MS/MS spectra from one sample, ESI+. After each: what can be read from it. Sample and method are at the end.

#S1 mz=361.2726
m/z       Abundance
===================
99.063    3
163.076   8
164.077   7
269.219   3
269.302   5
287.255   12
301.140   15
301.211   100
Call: Best ion formula, uncertain: C23H37O3+. This scan alone may not settle the call. RT = 131 s

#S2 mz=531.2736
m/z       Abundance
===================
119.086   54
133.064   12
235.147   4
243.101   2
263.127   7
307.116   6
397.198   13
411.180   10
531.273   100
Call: Best ion formula, uncertain: C33H39O6+. This ion alone may not settle the call. RT = 132 s.
Fragment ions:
  531.273 = precursor
  411.180 = C24H27O6+
  397.198 = C24H29O5+
  307.116 = C16H19O6+
  263.127 = C15H19O4+
  243.101 = C15H15O3+
  235.147 = C18H19+
  133.064 = C9H9O+
  119.086 = C9H11+

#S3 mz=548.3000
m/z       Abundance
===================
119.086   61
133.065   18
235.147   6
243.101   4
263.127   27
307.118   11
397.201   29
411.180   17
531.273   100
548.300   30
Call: Ion C33H42NO6+, likely [M+NH4]+ of C33H38O6; structure open. RT = 132 s.
Fragment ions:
  548.300 = precursor
  531.273 = C33H39O6+ (NH3 lost)
  411.180 = C24H27O6+
  397.201 = C24H29O5+
  307.118 = C16H19O6+
  263.127 = C15H19O4+
  235.147 = C18H19+
  133.065 = C9H9O+
  119.086 = C9H11+

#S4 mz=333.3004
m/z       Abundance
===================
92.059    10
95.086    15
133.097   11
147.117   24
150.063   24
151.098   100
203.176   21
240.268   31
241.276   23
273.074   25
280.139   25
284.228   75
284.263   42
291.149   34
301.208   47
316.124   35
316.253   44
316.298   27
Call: Ion formula C19H41O4+; adduct and structure open. This ion alone may not settle the call. RT = 134 s

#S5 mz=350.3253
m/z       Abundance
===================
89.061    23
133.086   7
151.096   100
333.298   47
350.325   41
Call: Tentatively 2-[2-(2-tridecoxyethoxy)ethoxy]ethanol, CCCCCCCCCCCCCOCCOCCOCCO or a related isomer (C19H40O4, [M+NH4]+). Likely class: Organooxygen compounds. RT = 134 s.
Fragment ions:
  350.325 = precursor
  333.298 = C19H41O4+ (NH3 lost)
  151.096 = C6H15O4+
Possible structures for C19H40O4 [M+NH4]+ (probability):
  2-[2-(2-tridecoxyethoxy)ethoxy]ethanol, CCCCCCCCCCCCCOCCOCCOCCO (0.51)
  something else (0.49)

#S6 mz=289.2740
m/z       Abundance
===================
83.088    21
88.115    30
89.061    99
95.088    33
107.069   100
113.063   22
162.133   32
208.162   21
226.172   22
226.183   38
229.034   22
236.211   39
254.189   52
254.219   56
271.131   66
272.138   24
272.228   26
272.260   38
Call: Best ion formula, uncertain: C17H37O3+. RT = 141 s

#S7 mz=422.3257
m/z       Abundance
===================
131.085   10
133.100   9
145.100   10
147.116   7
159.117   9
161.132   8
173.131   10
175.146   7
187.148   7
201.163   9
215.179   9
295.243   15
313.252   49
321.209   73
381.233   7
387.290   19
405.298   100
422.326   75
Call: Probably MG 22:5, C25H40O4, as [M+NH4]+. RT = 142 s.
Fragment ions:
  422.326 = precursor
  405.298 = C25H41O4+ (NH3 lost)
  387.290 = C25H39O3+ (H2O + NH3 lost)
  313.252 = C22H33O+
  295.243 = C22H31+
  215.179 = C16H23+
  201.163 = C15H21+
  187.148 = C14H19+
  173.131 = C13H17+
  161.132 = C12H17+
  159.117 = C12H15+
  147.116 = C11H15+
  145.100 = C11H13+
  133.100 = C10H13+
  131.085 = C10H11+

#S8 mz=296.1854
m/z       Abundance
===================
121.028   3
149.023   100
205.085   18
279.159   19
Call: [M+NH4]+ of C16H22O4; probably Dibutyl phthalate, CCCCOC(=O)c1ccccc1C(=O)OCCCC or a near isomer. Likely class: Benzene and substituted derivatives. RT = 144 s.
Fragment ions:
  279.159 = C16H23O4+ (NH3 lost)
  149.023 = C8H5O3+
Possible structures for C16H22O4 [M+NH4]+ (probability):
  Dibutyl phthalate, CCCCOC(=O)c1ccccc1C(=O)OCCCC (0.45)
  Diisobutyl phthalate, CC(C)COC(=O)c1ccccc1C(=O)OCC(C)C (0.03)
  something else (0.52)

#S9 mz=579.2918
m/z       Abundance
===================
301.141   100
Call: Best ion formula, uncertain: C32H44NaO8+. This scan alone may not settle the call. RT = 145 s.
Fragment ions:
  301.141 = C16H22NaO4+

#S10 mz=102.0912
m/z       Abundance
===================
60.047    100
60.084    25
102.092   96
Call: Best ion formula, uncertain: C5H12NO+. RT = 146 s

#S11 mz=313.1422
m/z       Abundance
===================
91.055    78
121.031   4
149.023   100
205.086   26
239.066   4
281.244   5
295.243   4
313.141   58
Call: [M+H]+ of C19H20O4; probably Benzyl butyl phthalate, CCCCOC(=O)c1ccccc1C(=O)OCc1ccccc1 or a near isomer. Likely class: Benzene and substituted derivatives. RT = 147 s.
Fragment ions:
  313.141 = precursor
  205.086 = C12H13O3+
  149.023 = C8H5O3+
  91.055 = C7H7+
Possible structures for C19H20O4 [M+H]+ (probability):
  Benzyl butyl phthalate, CCCCOC(=O)c1ccccc1C(=O)OCc1ccccc1 (0.45)
  something else (0.55)

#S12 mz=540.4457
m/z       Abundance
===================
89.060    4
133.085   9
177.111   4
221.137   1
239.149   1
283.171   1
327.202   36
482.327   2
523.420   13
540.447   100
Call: Ion C28H62NO8+, likely [M+NH4]+ of C28H58O8; structure open. RT = 148 s.
Fragment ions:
  540.447 = precursor
  523.420 = C28H59O8+ (NH3 lost)
  327.202 = C14H31O8+
Possible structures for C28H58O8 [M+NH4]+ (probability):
  CCCCCCCCCCCCCCOCCOCCOCCOCCOCCOCCOCCO (0.26)
  CCCCCCCCCCCCC(C)OCCOCCOCCOCCOCCOCCOCCO (in silico) (0.06)
  something else (0.68)

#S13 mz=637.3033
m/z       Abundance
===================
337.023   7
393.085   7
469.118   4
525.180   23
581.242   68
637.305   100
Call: Best ion formula, uncertain: C33H51O8P2+. This ion alone may not settle the call. RT = 150 s.
Fragment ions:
  637.305 = precursor
  581.242 = C29H43O8P2+ (C4H8 lost)
  525.180 = C25H35O8P2+
  469.118 = C21H27O8P2+
  393.085 = C15H23O8P2+

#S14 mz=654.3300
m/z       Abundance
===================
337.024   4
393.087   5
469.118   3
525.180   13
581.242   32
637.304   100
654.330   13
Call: Tentatively CC(C)(C)c1ccc(OP2(=O)OCC3(CO2)COP(=O)(Oc2ccc(C(C)(C)C)cc2C(C)(C)C)OC3)c(C(C)(C)C)c1 (C33H50O8P2, [M+NH4]+). RT = 150 s.
Fragment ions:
  654.330 = precursor
  637.304 = C33H51O8P2+ (NH3 lost)
  581.242 = C29H43O8P2+ (C4H11N lost)
  525.180 = C25H35O8P2+
  393.087 = C15H23O8P2+
Possible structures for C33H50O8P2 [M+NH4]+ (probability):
  CC(C)(C)c1ccc(OP2(=O)OCC3(CO2)COP(=O)(Oc2ccc(C(C)(C)C)cc2C(C)(C)C)OC3)c(C(C)(C)C)c1 (0.63)
  something else (0.37)

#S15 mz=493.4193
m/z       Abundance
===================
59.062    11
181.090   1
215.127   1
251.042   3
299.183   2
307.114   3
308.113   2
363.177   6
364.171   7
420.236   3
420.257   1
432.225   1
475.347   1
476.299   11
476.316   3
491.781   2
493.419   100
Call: Ion formula C26H57N2O6+; adduct and structure open. This ion alone may not settle the call. RT = 152 s

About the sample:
Run type: pooled QC
Method: QTOF positive mode
Study: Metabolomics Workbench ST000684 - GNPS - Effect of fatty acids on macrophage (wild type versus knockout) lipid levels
